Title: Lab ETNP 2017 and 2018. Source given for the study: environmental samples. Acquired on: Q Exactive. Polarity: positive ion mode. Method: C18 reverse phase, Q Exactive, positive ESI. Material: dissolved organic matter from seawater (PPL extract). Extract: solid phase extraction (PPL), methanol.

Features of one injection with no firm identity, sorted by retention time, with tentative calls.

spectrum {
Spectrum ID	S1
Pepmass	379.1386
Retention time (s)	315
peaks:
{379.1375, 100%} (C19H23O8+ precursor)
{361.1665, 35%}
{361.1280, 28%} (C19H21O7+ loss of H2O)
{343.1554, 22%}
{333.1709, 15%}
{333.1341, 21%} (C18H21O6+ loss of CH2O2)
{315.1598, 29%}
{315.1231, 24%} (C18H19O5+ loss of CH2O2 + H2O)
{297.1490, 19%}
{287.1286, 21%} (C17H19O4+ loss of C2H4O4)
{273.1128, 15%} (C16H17O4+)
{269.1538, 16%}
{269.1179, 17%} (C17H17O3+)
{241.1228, 17%} (C16H17O2+)
}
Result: Composition C19H23O8+; not identified further. Confidence 0.98.

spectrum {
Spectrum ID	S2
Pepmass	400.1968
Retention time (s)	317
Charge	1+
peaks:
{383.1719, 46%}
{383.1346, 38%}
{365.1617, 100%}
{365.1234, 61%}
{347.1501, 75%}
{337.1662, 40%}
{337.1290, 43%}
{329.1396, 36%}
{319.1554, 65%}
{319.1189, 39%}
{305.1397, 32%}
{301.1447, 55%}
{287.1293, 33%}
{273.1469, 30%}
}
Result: C19H30NO8+; most likely C19H26O8 as [M+NH4]+. No structure assigned.

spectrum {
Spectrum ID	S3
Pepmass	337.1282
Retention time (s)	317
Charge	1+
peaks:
{337.1269, 100%} (C17H21O7+ precursor)
{319.1553, 68%}
{319.1179, 43%} (C17H19O6+ loss of H2O)
{301.1440, 46%}
{291.1598, 39%}
{291.1235, 37%} (C16H19O5+ loss of CH2O2)
{273.1490, 54%}
{273.1129, 35%} (C16H17O4+ loss of CH2O2 + H2O)
{255.1383, 35%}
{245.1169, 37%} (C15H17O3+ loss of C2H4O4)
{231.1380, 32%} (C15H19O2+)
{231.1017, 35%} (C14H15O3+)
{217.1223, 39%} (C14H17O2+)
{213.1272, 30%} (C15H17O+)
}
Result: Composition C17H21O7+; not identified further. Confidence 0.98.

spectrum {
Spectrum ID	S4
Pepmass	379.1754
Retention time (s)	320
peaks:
{379.1771, 100%} (C20H27O7+ precursor)
{361.1664, 83%}
{361.1283, 91%}
{343.1552, 62%} (C20H23O5+ loss of 2 H2O)
{333.1712, 46%}
{333.1339, 48%} (C18H21O6+ loss of C2H6O)
{315.1598, 91%} (C19H23O4+ loss of CH2O2 + H2O)
{315.1233, 70%} (C18H19O5+ loss of C2H8O2)
{297.1493, 50%} (C19H21O3+ loss of CH6O4)
{287.1286, 62%} (C17H19O4+ loss of C3H8O3)
{269.1542, 54%} (C18H21O2+)
{269.1180, 49%} (C17H17O3+)
{255.1389, 56%} (C17H19O2+)
{173.0965, 45%}
}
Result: C20H27O7+; most likely C20H26O7 as [M+H]+. No structure assigned. Confidence 0.93.

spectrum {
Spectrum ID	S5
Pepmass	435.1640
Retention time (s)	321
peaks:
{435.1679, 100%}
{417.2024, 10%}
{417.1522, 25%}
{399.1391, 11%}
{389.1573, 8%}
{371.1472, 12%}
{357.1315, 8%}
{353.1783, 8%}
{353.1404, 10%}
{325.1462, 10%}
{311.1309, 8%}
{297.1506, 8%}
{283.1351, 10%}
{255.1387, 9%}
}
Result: Composition C22H27O9+; not identified further. A better scan would help confirm this.

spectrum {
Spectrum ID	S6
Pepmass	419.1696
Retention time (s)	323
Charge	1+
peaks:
{419.1704, 100%} (C22H27O8+ precursor)
{401.1614, 21%}
{383.1448, 11%}
{373.1669, 10%}
{355.1544, 17%} (C21H23O5+ loss of CH2O2 + H2O)
{341.1397, 8%} (C20H21O5+ loss of C2H6O3)
{337.1438, 10%} (C21H21O4+ loss of CH6O4)
{327.1598, 11%} (C20H23O4+ loss of C2H4O4)
{313.1441, 10%} (C19H21O4+)
{309.1489, 10%} (C20H21O3+)
{295.1328, 8%} (C19H19O3+)
{267.1385, 8%} (C18H19O2+)
{253.1229, 8%} (C17H17O2+)
{109.0648, 8%} (C7H9O+)
}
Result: Composition C22H27O8+; not identified further. Confidence 0.96.

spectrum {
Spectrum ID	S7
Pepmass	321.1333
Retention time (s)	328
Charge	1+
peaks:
{321.1331, 100%} (C17H21O6+ precursor)
{303.1603, 54%}
{303.1239, 47%} (C17H19O5+ loss of H2O)
{285.1487, 27%}
{275.1647, 33%}
{275.1284, 50%} (C16H19O4+ loss of CH2O2)
{257.1539, 45%}
{257.1176, 35%} (C16H17O3+ loss of CH2O2 + H2O)
{229.1227, 43%} (C15H17O2+ loss of C2H4O4)
{215.1070, 42%} (C14H15O2+)
{187.1118, 27%} (C13H15O+)
{171.1167, 31%} (C13H15+)
{159.1169, 28%} (C12H15+)
{157.1012, 27%}
}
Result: C17H21O6+; most likely C17H20O6 as [M+H]+. No structure assigned. Confidence 0.89.

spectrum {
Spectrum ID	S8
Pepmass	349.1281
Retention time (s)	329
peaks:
{349.1267, 100%} (C18H21O7+ precursor)
{331.1552, 52%}
{331.1175, 24%} (C18H19O6+ loss of H2O)
{313.1438, 27%}
{303.1600, 38%}
{303.1231, 24%} (C17H19O5+ loss of CH2O2)
{285.1490, 39%}
{257.1533, 21%}
{257.1172, 19%} (C16H17O3+ loss of C2H4O4)
{243.1383, 26%} (C16H19O2+)
{229.1221, 20%} (C15H17O2+)
{225.1275, 20%} (C16H17O+)
{171.1170, 18%} (C13H15+)
{157.1014, 19%}
}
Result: C18H21O7+; most likely C18H20O7 as [M+H]+. No structure assigned. Confidence 0.79.

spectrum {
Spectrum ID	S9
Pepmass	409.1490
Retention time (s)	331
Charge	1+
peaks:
{409.1479, 100%} (C20H25O9+ precursor)
{391.1842, 20%}
{391.1326, 28%}
{373.1675, 23%}
{363.1403, 17%}
{345.1703, 24%}
{345.1336, 22%} (C19H21O6+ loss of CH2O2 + H2O)
{331.1517, 17%}
{327.1599, 21%}
{317.1394, 18%} (C18H21O5+ loss of C2H4O4)
{299.1649, 17%}
{299.1281, 21%} (C18H19O4+)
{285.1122, 19%} (C17H17O4+)
{271.1335, 18%} (C17H19O3+)
}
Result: Composition C20H25O9+; not identified further. Confidence 0.99.

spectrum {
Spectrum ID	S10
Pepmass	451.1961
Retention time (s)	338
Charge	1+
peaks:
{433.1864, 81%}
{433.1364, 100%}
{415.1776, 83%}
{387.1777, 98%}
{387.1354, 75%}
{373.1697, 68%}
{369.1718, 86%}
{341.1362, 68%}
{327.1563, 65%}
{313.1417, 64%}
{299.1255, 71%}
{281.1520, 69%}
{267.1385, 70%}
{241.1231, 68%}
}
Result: Composition C23H31O9+; not identified further. A better scan would help confirm this.

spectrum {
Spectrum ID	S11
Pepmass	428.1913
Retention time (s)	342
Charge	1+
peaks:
{411.1656, 42%} (C20H27O9+ loss of NH3)
{393.1936, 30%}
{393.1521, 100%}
{387.1408, 32%}
{375.1861, 28%}
{375.1418, 47%}
{365.1605, 48%} (C19H25O7+ loss of CH5NO2)
{351.1444, 25%} (C18H23O7+ loss of C2H7NO2)
{347.1495, 67%} (C19H23O6+ loss of CH7NO3)
{333.1340, 42%} (C18H21O6+ loss of C2H9NO3)
{329.1388, 37%} (C19H21O5+ loss of CH9NO4)
{315.1231, 37%} (C18H19O5+)
{301.1440, 31%} (C18H21O4+)
{287.1281, 28%} (C17H19O4+)
}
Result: C20H30NO9+; most likely C20H26O9 as [M+NH4]+. No structure assigned. Confidence 0.98.

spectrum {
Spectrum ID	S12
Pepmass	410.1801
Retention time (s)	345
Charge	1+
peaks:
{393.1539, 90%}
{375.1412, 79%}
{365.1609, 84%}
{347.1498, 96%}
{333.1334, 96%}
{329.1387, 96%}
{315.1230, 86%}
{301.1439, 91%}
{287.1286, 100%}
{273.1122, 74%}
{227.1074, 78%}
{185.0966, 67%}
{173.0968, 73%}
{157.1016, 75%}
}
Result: Reads as calcium adduct ion (CaC14H35O9Na+). Confidence 0.65.

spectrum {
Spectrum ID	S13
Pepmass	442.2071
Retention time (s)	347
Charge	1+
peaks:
{425.1904, 54%}
{407.1761, 100%}
{407.1316, 62%}
{401.1598, 40%}
{393.1584, 36%}
{389.1603, 92%} (C21H25O7+ loss of 2 H2O + NH3)
{379.1329, 43%}
{375.1462, 36%}
{361.1654, 87%} (C20H25O6+ loss of CH7NO3)
{347.1494, 54%} (C19H23O6+ loss of C2H9NO3)
{343.1541, 60%} (C20H23O5+ loss of CH9NO4)
{329.1392, 44%} (C19H21O5+)
{315.1581, 36%}
{301.1438, 50%} (C18H21O4+)
}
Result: C21H32NO9+; most likely C21H28O9 as [M+NH4]+. No structure assigned. Confidence 0.94.

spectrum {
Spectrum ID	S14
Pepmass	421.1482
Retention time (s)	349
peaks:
{421.1473, 100%} (C21H25O9+ precursor)
{403.1805, 21%}
{403.1371, 14%}
{385.1648, 14%}
{357.1701, 19%}
{343.1548, 10%} (C20H23O5+ loss of CH2O4)
{339.1602, 16%}
{329.1389, 10%} (C19H21O5+ loss of C2H4O4)
{325.1440, 10%} (C20H21O4+ loss of CH4O5)
{315.1599, 12%} (C19H23O4+)
{311.1644, 13%}
{311.1285, 10%} (C19H19O4+)
{297.1491, 11%} (C19H21O3+)
{183.1171, 10%} (C14H15+)
}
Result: Tentative composition C21H25O9+. A better scan would help confirm this. Confidence 0.89.

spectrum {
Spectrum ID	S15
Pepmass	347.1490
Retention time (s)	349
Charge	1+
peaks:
{347.1490, 100%} (C19H23O6+ precursor)
{329.1760, 28%}
{329.1389, 31%} (C19H21O5+ loss of H2O)
{311.1644, 13%}
{301.1801, 17%}
{301.1439, 29%} (C18H21O4+ loss of CH2O2)
{283.1695, 16%}
{283.1336, 24%} (C18H19O3+ loss of CH2O2 + H2O)
{255.1381, 22%} (C17H19O2+ loss of C2H4O4)
{241.1228, 19%} (C16H17O2+)
{227.1068, 12%} (C15H15O2+)
{213.1277, 15%} (C15H17O+)
{171.1171, 14%} (C13H15+)
{157.1012, 14%}
}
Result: C19H23O6+; most likely C19H22O6 as [M+H]+. No structure assigned. Confidence 0.78.
Ranked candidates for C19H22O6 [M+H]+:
- Gibberellic acid, C=C1CC23CC1(O)CCC2C12C=CC(O)C(C)(C(=O)O1)C2C3C(=O)O: 0.17
- Ponalactone A, CC(C)C1OC(=O)C=C2C1=CC1OC(=O)C3(C)C(O)C4OC4C2(C)C13: 0.06
- something else: 0.77

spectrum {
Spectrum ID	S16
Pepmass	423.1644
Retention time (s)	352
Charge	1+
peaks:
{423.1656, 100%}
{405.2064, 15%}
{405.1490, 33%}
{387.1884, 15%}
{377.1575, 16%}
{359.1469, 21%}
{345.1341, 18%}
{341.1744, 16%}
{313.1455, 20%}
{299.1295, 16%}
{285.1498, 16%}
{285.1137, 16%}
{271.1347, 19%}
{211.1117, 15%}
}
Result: C21H27O9+; most likely C21H26O9 as [M+H]+. No structure assigned.

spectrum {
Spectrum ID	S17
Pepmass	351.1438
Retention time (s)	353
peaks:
{351.1426, 100%} (C18H23O7+ precursor)
{333.1703, 40%}
{333.1333, 37%} (C18H21O6+ loss of H2O)
{315.1594, 25%}
{315.1227, 20%} (C18H19O5+ loss of 2 H2O)
{305.1386, 39%} (C17H21O5+ loss of CH2O2)
{287.1642, 35%}
{287.1281, 35%} (C17H19O4+ loss of CH2O2 + H2O)
{273.1127, 20%} (C16H17O4+ loss of C2H6O3)
{259.1330, 25%} (C16H19O3+ loss of C2H4O4)
{245.1171, 23%} (C15H17O3+)
{241.1230, 20%} (C16H17O2+)
{227.1068, 22%} (C15H15O2+)
{171.1168, 22%} (C13H15+)
}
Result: C18H23O7+; most likely C18H22O7 as [M+H]+. No structure assigned. Confidence 0.87.

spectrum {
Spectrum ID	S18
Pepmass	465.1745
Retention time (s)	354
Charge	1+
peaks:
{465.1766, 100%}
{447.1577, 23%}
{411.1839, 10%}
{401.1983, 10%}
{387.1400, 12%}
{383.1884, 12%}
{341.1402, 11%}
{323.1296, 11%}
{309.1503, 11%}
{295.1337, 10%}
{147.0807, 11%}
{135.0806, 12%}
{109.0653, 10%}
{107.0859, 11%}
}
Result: Tentative composition C23H29O10+. A better scan would help confirm this.

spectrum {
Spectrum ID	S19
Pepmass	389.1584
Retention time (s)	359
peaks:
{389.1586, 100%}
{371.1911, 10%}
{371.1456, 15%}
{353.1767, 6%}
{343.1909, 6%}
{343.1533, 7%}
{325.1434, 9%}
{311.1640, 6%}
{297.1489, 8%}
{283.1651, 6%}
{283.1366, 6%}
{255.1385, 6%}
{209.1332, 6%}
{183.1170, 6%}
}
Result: Reads as calcium adduct ion (CaC15H29N2O7+). Confidence 0.50.

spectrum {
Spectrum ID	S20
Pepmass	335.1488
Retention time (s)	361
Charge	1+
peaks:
{335.1488, 100%} (C18H23O6+ precursor)
{317.1751, 40%}
{317.1387, 54%} (C18H21O5+ loss of H2O)
{299.1652, 22%}
{299.1280, 23%} (C18H19O4+ loss of 2 H2O)
{289.1439, 41%} (C17H21O4+ loss of CH2O2)
{275.1285, 22%} (C16H19O4+ loss of C2H4O2)
{271.1693, 25%}
{271.1333, 37%} (C17H19O3+ loss of CH2O2 + H2O)
{243.1381, 34%} (C16H19O2+ loss of C2H4O4)
{229.1226, 33%} (C15H17O2+)
{187.1117, 23%} (C13H15O+)
{159.1168, 25%} (C12H15+)
{157.1014, 22%}
}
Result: C18H23O6+; most likely C18H22O6 as [M+H]+. No structure assigned. Confidence 0.75.

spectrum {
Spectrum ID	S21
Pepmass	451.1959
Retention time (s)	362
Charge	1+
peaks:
{433.1946, 100%}
{419.1243, 65%}
{415.1779, 67%}
{387.1854, 75%}
{373.1670, 72%}
{355.1539, 81%} (C21H23O5+ loss of C2H8O4)
{341.1757, 64%} (C21H25O4+)
{327.1222, 63%}
{283.1329, 64%} (C18H19O3+)
{281.1545, 64%} (C19H21O2+)
{267.1381, 80%} (C18H19O2+)
{241.1226, 72%} (C16H17O2+)
{227.1067, 66%} (C15H15O2+)
{109.0646, 63%} (C7H9O+)
}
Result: Composition C23H31O9+; not identified further. A better scan would help confirm this. Confidence 0.98.

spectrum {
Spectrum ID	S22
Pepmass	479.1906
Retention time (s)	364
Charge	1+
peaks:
{479.1917, 100%} (C24H31O10+ precursor)
{461.1797, 21%} (C24H29O9+ loss of H2O)
{443.2073, 13%}
{415.1759, 13%} (C23H27O7+ loss of CH2O2 + H2O)
{397.1647, 12%} (C23H25O6+ loss of CH6O4)
{383.1493, 12%} (C22H23O6+ loss of C2H8O4)
{355.1541, 12%} (C21H23O5+)
{309.1490, 13%} (C20H21O3+)
{229.1228, 11%} (C15H17O2+)
{145.1010, 12%} (C11H13+)
{135.0807, 12%} (C9H11O+)
{119.0857, 12%} (C9H11+)
{109.0650, 12%} (C7H9O+)
{107.0857, 12%} (C8H11+)
}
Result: Tentative composition C24H31O10+. Confidence 0.81.

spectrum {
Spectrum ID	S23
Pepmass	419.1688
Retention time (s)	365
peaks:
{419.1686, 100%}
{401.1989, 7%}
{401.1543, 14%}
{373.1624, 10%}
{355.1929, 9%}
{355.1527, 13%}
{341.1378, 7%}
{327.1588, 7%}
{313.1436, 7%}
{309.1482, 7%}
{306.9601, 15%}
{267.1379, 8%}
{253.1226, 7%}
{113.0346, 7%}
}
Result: Likely metal adduct ion. Confidence 0.57.

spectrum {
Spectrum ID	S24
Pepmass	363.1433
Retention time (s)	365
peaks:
{363.1420, 100%} (C19H23O7+ precursor)
{345.1701, 32%}
{345.1331, 19%} (C19H21O6+ loss of H2O)
{327.1596, 27%}
{317.1752, 18%}
{317.1386, 15%} (C18H21O5+ loss of CH2O2)
{303.1600, 14%}
{299.1647, 27%}
{299.1281, 18%} (C18H19O4+ loss of CH2O2 + H2O)
{285.1486, 17%} (C18H21O3+ loss of CH2O4)
{281.1535, 13%}
{271.1333, 15%} (C17H19O3+ loss of C2H4O4)
{257.1538, 18%} (C17H21O2+)
{229.1228, 13%} (C15H17O2+)
}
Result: C19H23O7+; most likely C19H22O7 as [M+H]+. No structure assigned. Confidence 0.89.

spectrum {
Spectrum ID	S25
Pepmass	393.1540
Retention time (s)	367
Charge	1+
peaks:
{393.1525, 100%} (C20H25O8+ precursor)
{375.1817, 23%}
{375.1432, 30%} (C20H23O7+ loss of H2O)
{357.1706, 22%}
{347.1497, 21%} (C19H23O6+ loss of CH2O2)
{329.1754, 19%}
{329.1394, 23%} (C19H21O5+ loss of CH2O2 + H2O)
{311.1641, 16%}
{301.1447, 16%} (C18H21O4+ loss of C2H4O4)
{287.1287, 19%} (C17H19O4+)
{283.1329, 17%} (C18H19O3+)
{269.1182, 19%} (C17H17O3+)
{241.1227, 20%} (C16H17O2+)
{157.1011, 14%}
}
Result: C20H25O8+; most likely C20H24O8 as [M+H]+. No structure assigned. Confidence 0.89.

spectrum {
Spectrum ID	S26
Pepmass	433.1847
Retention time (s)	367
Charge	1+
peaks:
{433.1883, 100%} (C23H29O8+ precursor)
{415.1762, 21%} (C23H27O7+ loss of H2O)
{415.1353, 9%}
{397.1622, 14%}
{387.1818, 9%} (C22H27O6+ loss of CH2O2)
{369.1698, 20%} (C22H25O5+ loss of CH2O2 + H2O)
{355.1546, 10%} (C21H23O5+ loss of C2H6O3)
{327.1595, 12%} (C20H23O4+)
{323.1645, 9%} (C21H23O3+)
{309.1481, 10%} (C20H21O3+)
{281.1530, 9%} (C19H21O2+)
{175.0755, 9%} (C11H11O2+)
{159.1173, 10%} (C12H15+)
{107.0856, 10%} (C8H11+)
}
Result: C23H29O8+; most likely C23H28O8 as [M+H]+. No structure assigned. Confidence 0.73.

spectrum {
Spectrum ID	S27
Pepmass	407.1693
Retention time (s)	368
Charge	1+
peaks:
{407.1693, 100%} (C21H27O8+ precursor)
{389.2069, 12%}
{389.1570, 29%}
{371.1461, 13%}
{361.1650, 15%} (C20H25O6+ loss of CH2O2)
{343.1542, 22%} (C20H23O5+ loss of CH2O2 + H2O)
{329.1389, 14%} (C19H21O5+ loss of C2H6O3)
{325.1436, 12%} (C20H21O4+ loss of CH6O4)
{301.1436, 12%} (C18H21O4+)
{297.1488, 12%} (C19H21O3+)
{283.1335, 15%} (C18H19O3+)
{269.1533, 12%} (C18H21O2+)
{255.1380, 14%} (C17H19O2+)
{241.1225, 12%} (C16H17O2+)
}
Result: C21H27O8+; most likely C21H26O8 as [M+H]+. No structure assigned. Confidence 0.74.

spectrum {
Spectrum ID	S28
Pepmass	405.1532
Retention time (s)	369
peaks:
{405.1526, 100%} (C21H25O8+ precursor)
{387.1826, 16%}
{387.1427, 16%}
{369.1717, 12%}
{359.1869, 8%}
{341.1757, 11%}
{341.1390, 7%} (C20H21O5+ loss of CH2O2 + H2O)
{327.1599, 9%} (C20H23O4+ loss of CH2O4)
{323.1651, 8%}
{313.1438, 8%} (C19H21O4+ loss of C2H4O4)
{295.1694, 8%}
{281.1536, 9%} (C19H21O2+)
{267.1386, 10%} (C18H19O2+)
{157.1014, 7%}
}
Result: Tentative composition C21H25O8+. A better scan would help confirm this. Confidence 0.73.

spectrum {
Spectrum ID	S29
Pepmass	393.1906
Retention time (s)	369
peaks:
{393.1924, 100%} (C21H29O7+ precursor)
{375.1821, 74%}
{375.1430, 72%}
{357.1708, 61%} (C21H25O5+ loss of 2 H2O)
{347.1487, 61%} (C19H23O6+ loss of C2H6O)
{329.1754, 60%} (C20H25O4+ loss of CH2O2 + H2O)
{329.1396, 64%} (C19H21O5+ loss of C2H8O2)
{315.1236, 51%} (C18H19O5+ loss of C3H10O2)
{311.1643, 46%} (C20H23O3+ loss of CH6O4)
{301.1442, 60%} (C18H21O4+ loss of C3H8O3)
{283.1334, 45%} (C18H19O3+)
{269.1189, 52%}
{255.1385, 51%} (C17H19O2+)
{227.1067, 49%} (C15H15O2+)
}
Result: C21H29O7+; most likely C21H28O7 as [M+H]+. No structure assigned. Confidence 0.87.
